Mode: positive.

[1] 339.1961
69.070:100[C5H9+] 71.049:82[C4H7O+] 81.070:68[C6H9+] 83.086:82[C6H11+] 91.054:353[C7H7+] 95.086:81[C7H11+] 97.101:58[C7H13+] 117.070:109[C9H9+] 129.070:245[C10H9+] 131.086:999[C10H11+] 141.070:103[C11H9+] 179.086:72[C14H11+] 231.117:62 257.132:72[C20H17+ (C2H10O3 lost)]
-> Ion C22H27O3+, likely [M+H]+ of C22H26O3; structure open. Eluted at 5.1 min.

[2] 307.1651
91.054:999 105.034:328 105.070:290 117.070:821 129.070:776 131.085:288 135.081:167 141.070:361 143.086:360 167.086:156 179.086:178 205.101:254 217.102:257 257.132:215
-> By mass alone: 143.086 C11H11+, 141.070 C11H9+, 131.085 C10H11+, 129.070 C10H9+, 117.070 C9H9+, 105.070 C8H9+, 91.054 C7H7+. Candidate ion formulas, none certain: C16H23N2O4+ (72% of fragment height). Eluted at 5.1 min.

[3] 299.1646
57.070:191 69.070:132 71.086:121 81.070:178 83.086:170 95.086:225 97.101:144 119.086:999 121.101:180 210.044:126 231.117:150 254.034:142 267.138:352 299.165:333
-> Mass differences fit CH4O to 267.138. Candidate ion formulas, none certain: C19H23O3+ (87% of fragment height). Assuming C19H23O3+: main product ions: 267.138 C18H19O2+, 231.117 C18H15+, 121.101 C9H13+, 119.086 C9H11+, 97.101 C7H13+, 95.086 C7H11+, 83.086 C6H11+, 81.070 C6H9+, 71.086 C5H11+, 69.070 C5H9+, 57.070 C4H9+. Eluted at 5.0 min.

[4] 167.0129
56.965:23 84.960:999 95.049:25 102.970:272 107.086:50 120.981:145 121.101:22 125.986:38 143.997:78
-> Reads as inorganic or metal-containing ion. Eluted at 4.9 min.

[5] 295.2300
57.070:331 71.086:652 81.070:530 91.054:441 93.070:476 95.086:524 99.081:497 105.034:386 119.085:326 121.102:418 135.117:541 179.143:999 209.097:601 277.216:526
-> By mass alone: 95.086 C7H11+, 93.070 C7H9+, 91.054 C7H7+, 81.070 C6H9+, 71.086 C5H11+, 57.070 C4H9+. Eluted at 5.3 min.

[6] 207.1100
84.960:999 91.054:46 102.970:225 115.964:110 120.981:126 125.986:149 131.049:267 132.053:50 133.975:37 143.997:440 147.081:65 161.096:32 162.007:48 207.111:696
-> Best ion formula, uncertain: C9H16N2NaO2+. This ion alone may not settle the call. Much of the strong signal is not assigned to this ion. Eluted at 5.1 min.

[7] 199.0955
69.070:154[C5H9+] 74.097:999 83.086:160[C6H11+] 91.054:132[C7H7+] 93.070:226[C7H9+] 100.076:320 115.964:168 117.960:139 135.081:359[C9H11O+ (CH2O2 + H2O lost)] 140.047:129[C7H8O3+•] 153.091:216[C9H13O2+ (CH2O2 lost)] 155.070:123[C8H11O3+ (C2H4O lost)] 163.075:250[C10H11O2+ (2 H2O lost)] 181.086:213[C10H13O3+ (H2O lost)]
-> Best ion formula, uncertain: C10H15O4+. Eluted at 5.2 min.

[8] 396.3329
57.070:312[C4H9+] 71.086:444[C5H11+] 83.086:97[C6H11+] 85.101:455[C6H13+] 89.060:999[C4H9O2+] 99.044:125[C5H7O2+] 99.117:50[C7H15+] 133.086:673[C6H13O3+] 141.164:53[C10H21+] 151.096:45[C6H15O4+] 177.112:142[C8H17O4+] 229.217:50 239.149:283[C10H23O6+] 379.307:468[C20H43O6+ (NH3 lost)]
-> [M+NH4]+ of C20H42O6; a weak lead is 2-[2-[2-[2-(2-decoxyethoxy)ethoxy]ethoxy]ethoxy]ethanol, CCCCCCCCCCOCCOCCOCCOCCOCCO or something close to it. Likely class: Organooxygen compounds. Eluted at 5.1 min.
Candidates for C20H42O6 [M+NH4]+, with the chance of each: 53% 2-[2-[2-[2-(2-decoxyethoxy)ethoxy]ethoxy]ethoxy]ethanol, CCCCCCCCCCOCCOCCOCCOCCOCCO; 6% CCCCC(C)CCCCOCCOCCOCCOCCOCCO; 5% CCCCCCC(C)CCOCCOCCOCCOCCOCCO; 4% CC(C)CCCCCCCOCCOCCOCCOCCOCCO; 4% CCCCCC(C)CCCOCCOCCOCCOCCOCCO; 28% something else

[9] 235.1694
57.070:180[C4H9+] 91.054:18[C7H7+] 93.070:6 119.086:6 121.101:11[C9H13+] 123.044:18[C7H7O2+] 131.085:13[C10H11+] 161.060:10 161.133:6 179.107:270[C11H15O2+ (C4H8 lost)] 180.110:14 193.930:10 211.940:9 235.169:999[C15H23O2+ precursor]
-> [M+H]+ of C15H22O2; a weak lead is 3,5-Ditert-butyl-4-hydroxybenzaldehyde, CC(C)(C)c1cc(C=O)cc(C(C)(C)C)c1O or something close to it. Eluted at 5.2 min.
Candidates for C15H22O2 [M+H]+, with the chance of each: 44% 3,5-Ditert-butyl-4-hydroxybenzaldehyde, CC(C)(C)c1cc(C=O)cc(C(C)(C)C)c1O; 6% 3,5-Di-tert-butylsalicylaldehyde, CC(C)(C)c1cc(C=O)c(O)c(C(C)(C)C)c1; 50% something else

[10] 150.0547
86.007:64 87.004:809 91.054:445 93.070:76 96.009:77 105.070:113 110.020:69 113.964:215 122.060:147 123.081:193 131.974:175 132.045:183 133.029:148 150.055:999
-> Composition C8H8NO2+; not identified further. Eluted at 5.2 min.

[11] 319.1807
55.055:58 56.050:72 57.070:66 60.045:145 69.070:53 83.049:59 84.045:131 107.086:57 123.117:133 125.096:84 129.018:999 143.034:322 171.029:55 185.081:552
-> By mass alone: 123.117 C9H15+, 107.086 C8H11+, 84.045 C4H6NO+, 83.049 C5H7O+, 69.070 C5H9+, 60.045 C2H6NO+, 57.070 C4H9+, 56.050 C3H6N+, 55.055 C4H7+. Eluted at 4.9 min.

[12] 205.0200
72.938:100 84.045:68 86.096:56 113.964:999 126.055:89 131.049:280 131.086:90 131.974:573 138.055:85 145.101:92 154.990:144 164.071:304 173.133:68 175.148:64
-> Reads as inorganic or metal-containing ion. A better scan would help confirm this. Eluted at 5.3 min.

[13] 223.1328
57.070:54[C4H9+] 106.037:46 113.964:145 131.974:71 135.044:249[C8H7O2+ (C5H12O lost)] 141.959:115 153.055:195[C8H9O3+ (C5H10 lost)] 155.975:85 157.070:100 159.969:128 167.070:250[C9H11O3+ (C4H8 lost)] 177.956:56 200.972:72 223.133:999[C13H19O3+ precursor]
-> Best ion formula, uncertain: C13H19O3+. Eluted at 5.1 min.

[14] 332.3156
56.050:164[C3H6N+] 57.071:186[C4H9+] 58.066:165[C3H8N+] 71.086:144[C5H11+] 74.060:247[C3H8NO+] 85.101:99[C6H13+] 91.054:986[C7H7+] 92.058:246 122.081:614[C4H12NO3+] 181.101:77 198.128:157 199.132:47 284.295:77[C18H38NO+ (CH4O2 lost)] 332.316:999[C19H42NO3+ precursor]
-> Best ion formula, uncertain: C19H42NO3+. Eluted at 5.1 min.
Candidates for C19H42NO3 [M]+, with the chance of each: 12% CCCCCCCCCCCCCCC[N+](O)(CCO)CCO (in silico); 88% something else

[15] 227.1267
81.070:385[C6H9+] 83.086:339[C6H11+] 90.977:762 117.980:643 119.975:950 121.101:407[C9H13+] 135.117:315[C10H15+ (C2H4O4 lost)] 151.039:434 161.970:762 163.112:355[C11H15O+ (CH2O2 + H2O lost)] 163.965:999 167.071:851[C9H11O3+ (C3H8O lost)] 191.107:415[C12H15O2+ (2 H2O lost)] 227.128:353[C12H19O4+ precursor]
-> Best ion formula, uncertain: C12H19O4+. A better scan would help confirm this. Eluted at 5.2 min.

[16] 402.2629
71.049:47[C4H7O+] 91.054:217[C7H7+] 95.086:45[C7H11+] 105.034:46[C7H5O+] 117.070:251[C9H9+] 129.070:666[C10H9+] 130.073:35 131.086:999[C10H11+] 141.070:40[C11H9+] 145.065:82[C10H9O+] 147.080:29 161.096:470[C11H13O+] 177.091:151[C11H13O2+] 245.133:82
-> Best ion formula, uncertain: C24H36NO4+. A better scan would help confirm this. Eluted at 5.1 min.

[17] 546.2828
67.055:298[C5H7+] 79.055:220[C6H7+] 81.070:311[C6H9+] 91.054:250[C7H7+] 93.070:279[C7H9+] 95.086:305[C7H11+] 105.070:225[C8H9+] 107.086:197[C8H11+] 119.086:296[C9H11+] 121.101:164[C9H13+] 129.055:179[C6H9O3+] 133.101:200[C10H13+] 203.180:208[C15H23+] 361.274:999[C23H37O3+]
-> Tentatively the lipid LPS 20:4 (C26H44NO9P, [M+H]+). Eluted at 5.0 min.

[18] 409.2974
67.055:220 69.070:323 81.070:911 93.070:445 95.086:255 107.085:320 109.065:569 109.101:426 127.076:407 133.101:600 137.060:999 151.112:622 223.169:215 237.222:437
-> By mass alone: 133.101 C10H13+, 127.076 C7H11O2+, 109.101 C8H13+, 107.085 C8H11+, 95.086 C7H11+, 93.070 C7H9+, 81.070 C6H9+, 69.070 C5H9+, 67.055 C5H7+. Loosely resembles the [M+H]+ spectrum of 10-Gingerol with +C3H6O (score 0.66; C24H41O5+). Eluted at 4.9 min.

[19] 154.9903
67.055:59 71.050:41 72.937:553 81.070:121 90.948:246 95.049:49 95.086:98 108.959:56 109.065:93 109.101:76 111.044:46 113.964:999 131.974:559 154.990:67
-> Reads as inorganic or metal-containing ion. Eluted at 5.0 min.

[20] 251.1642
79.054:44[C6H7+] 81.070:98[C6H9+] 93.070:31 129.070:41[C10H9+] 135.080:155[C9H11O+] 179.143:68[C12H19O+ (C3H4O2 lost)] 191.143:216[C13H19O+ (C2H4O2 lost)] 192.150:40 193.123:40[C12H17O2+ (C3H6O lost)] 209.118:82[C12H17O3+ (C3H6 lost)] 209.154:790[C13H21O2+ (C2H2O lost)] 210.157:48 219.138:85[C14H19O2+ (CH4O lost)] 251.164:999[C15H23O3+ precursor]
-> Ion C15H23O3+, likely [M+H]+ of C15H22O3; structure open. Eluted at 5.0 min.

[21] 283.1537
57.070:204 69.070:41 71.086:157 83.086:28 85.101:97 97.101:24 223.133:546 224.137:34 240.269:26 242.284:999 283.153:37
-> Best ion formula, uncertain: C15H23O5+. This spectrum alone may not be enough to confirm it. Much of the strong signal is not assigned to this ion. Eluted at 5.1 min.

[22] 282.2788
57.070:227[C4H9+] 69.070:166[C5H9+] 71.086:184[C5H11+] 81.070:90[C6H9+] 83.086:152[C6H11+] 85.101:102[C6H13+] 93.070:82[C7H9+] 95.086:112[C7H11+] 97.101:107[C7H13+] 240.269:114[C16H34N+ (C2H2O lost)] 242.284:949 252.268:97[C17H34N+ (CH2O lost)] 264.268:76[C18H34N+ (H2O lost)] 282.279:999[C18H36NO+ precursor]
-> Best ion formula, uncertain: C18H36NO+. May be an in-source fragment. Eluted at 5.0 min.

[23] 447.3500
69.070:97[C5H9+] 93.070:83[C7H9+] 95.086:81[C7H11+] 107.086:99[C8H11+] 119.086:999[C9H11+] 120.089:158 133.101:721[C10H13+] 135.080:414[C9H11O+] 136.084:85 145.101:112[C11H13+] 147.065:126[C6H11O4+] 149.097:327[C10H13O+] 261.147:94[C16H21O3+] 309.257:305
-> Best ion formula, uncertain: C28H47O4+. A better scan would help confirm this. Eluted at 5.1 min.

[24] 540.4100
57.034:999[C3H5O+] 59.050:300[C3H7O+] 81.070:94[C6H9+] 87.044:59[C4H7O2+] 95.085:23 99.080:219[C6H11O+] 101.096:63[C6H13O+] 115.075:137[C6H11O2+] 117.091:59[C6H13O2+] 157.123:430[C9H17O2+] 175.133:22 215.165:54[C12H23O3+] 242.284:21 447.349:63
-> Ion C27H58NO9+, likely [M+NH4]+ of C27H54O9; structure open. Likely class: Organooxygen compounds. Eluted at 5.0 min.
Candidates for C27H54O9 [M+NH4]+, with the chance of each: 19% C=CCOCC(C)OCC(C)OCC(C)OCC(C)OCC(C)OCC(C)OCC(C)OCC(C)O (in silico); 3% C=CCOC(C)COC(C)COC(C)COC(C)COC(C)COC(C)COC(C)COC(C)CO (in silico); 78% something else

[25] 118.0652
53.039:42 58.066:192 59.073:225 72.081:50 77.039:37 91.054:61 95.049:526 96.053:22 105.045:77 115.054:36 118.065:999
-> Composition C8H8N+; not identified further. Eluted at 5.2 min.

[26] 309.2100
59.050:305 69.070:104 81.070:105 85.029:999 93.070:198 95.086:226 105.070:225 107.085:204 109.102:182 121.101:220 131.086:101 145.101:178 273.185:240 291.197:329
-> By mass alone: 145.101 C11H13+, 131.086 C10H11+, 121.101 C9H13+, 109.102 C8H13+, 107.085 C8H11+, 105.070 C8H9+, 95.086 C7H11+, 93.070 C7H9+, 85.029 C4H5O2+, 81.070 C6H9+, 69.070 C5H9+, 59.050 C3H7O+. Eluted at 4.9 min.

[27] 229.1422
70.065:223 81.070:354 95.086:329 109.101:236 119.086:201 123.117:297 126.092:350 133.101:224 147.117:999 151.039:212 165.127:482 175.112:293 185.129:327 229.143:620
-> Mass differences fit CH2O2 + H2O to 165.127. By mass alone: 123.117 C9H15+, 109.101 C8H13+, 95.086 C7H11+, 81.070 C6H9+, 70.065 C4H8N+. Eluted at 5.2 min.

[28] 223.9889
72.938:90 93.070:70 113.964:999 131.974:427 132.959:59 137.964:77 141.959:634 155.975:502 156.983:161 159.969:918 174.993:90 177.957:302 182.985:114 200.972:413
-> Reads as inorganic or metal-containing ion. Eluted at 5.2 min.

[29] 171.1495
55.055:231[C4H7+] 69.070:106[C5H9+] 72.045:439[C3H6NO+ (C6H13N lost)] 83.086:213[C6H11+ (C3H8N2O lost)] 84.045:217[C4H6NO+ (C5H13N lost)] 88.953:135 89.071:657[C3H9N2O+ (C6H10 lost)] 97.065:159[C6H9O+ (C3H10N2 lost)] 97.101:167[C7H13+ (C2H6N2O lost)] 100.076:137[C5H10NO+ (C4H9N lost)] 105.034:190 126.091:102[C7H12NO+ (C2H7N lost)] 130.050:221 171.149:999[C9H19N2O+ precursor]
-> [M+H]+ of C9H18N2O; a weak lead is 3-Cyclohexyl-1,1-dimethylurea, CN(C)C(=O)NC1CCCCC1 or something close to it. Eluted at 5.1 min.
Candidates for C9H18N2O [M+H]+, with the chance of each: 43% 3-Cyclohexyl-1,1-dimethylurea, CN(C)C(=O)NC1CCCCC1; 57% something else

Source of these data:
Organism: Homo sapiens
MS platform: Q Exactive
Study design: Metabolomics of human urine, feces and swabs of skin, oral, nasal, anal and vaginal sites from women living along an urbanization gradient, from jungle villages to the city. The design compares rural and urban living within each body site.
Material: urine
Method: C18 positive ESI, Q Exactive
Clinical group: healthy
Extract: methanol
Study: Amerindians UrbanizationGradient
Keywords: feces, urine, skin, urban
